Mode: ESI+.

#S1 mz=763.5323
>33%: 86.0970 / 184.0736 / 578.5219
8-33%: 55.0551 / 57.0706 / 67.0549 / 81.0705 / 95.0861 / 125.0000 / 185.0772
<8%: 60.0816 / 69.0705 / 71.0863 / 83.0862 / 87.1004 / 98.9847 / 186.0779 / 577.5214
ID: Likely the lipid PS 34:1 (C40H76NO10P, [M+H]+). What was isolated is the M+1 isotope of that ion. Confidence 0.72. RT 5.7 min.

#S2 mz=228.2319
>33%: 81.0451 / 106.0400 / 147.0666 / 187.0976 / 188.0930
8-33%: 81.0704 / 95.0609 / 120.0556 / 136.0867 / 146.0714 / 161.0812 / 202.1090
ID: Best ion formula, uncertain: C14H30NO+. A better scan would help confirm this. Much of the strong signal is not assigned to this ion. RT 4.9 min.

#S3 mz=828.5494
>33%: 86.0970 [C5H12N+] / 146.9820 [C2H5NaO4P+] / 184.0734 / 645.4830 / 769.4749
8-33%: 67.0550 [C5H7+] / 69.9155 / 71.0737 / 71.0862 [C5H11+] / 79.0549 [C6H7+] / 81.0706 [C6H9+] / 91.0548 [C7H7+] / 93.0704 [C7H9+] / 95.0861 [C7H11+] / 105.0702 [C8H9+] / 125.0001 / 828.5613 [precursor]
<8%: 623.5029
ID: C46H80NNaO8P+; most likely C46H80NO8P as [M+Na]+. No structure assigned. Class: Glycerophospholipids. Confidence 0.83. RT 5.6 min.

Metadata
Species: Mus musculus
Acquired on: Q Exactive Plus
Health: influenza
Treatment: influenza A virus infection
Method: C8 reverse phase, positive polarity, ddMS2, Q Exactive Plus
Latitude and longitude as deposited: 35.19 N, 97.44 W
Extract: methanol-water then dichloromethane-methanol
Material: plasma
Title: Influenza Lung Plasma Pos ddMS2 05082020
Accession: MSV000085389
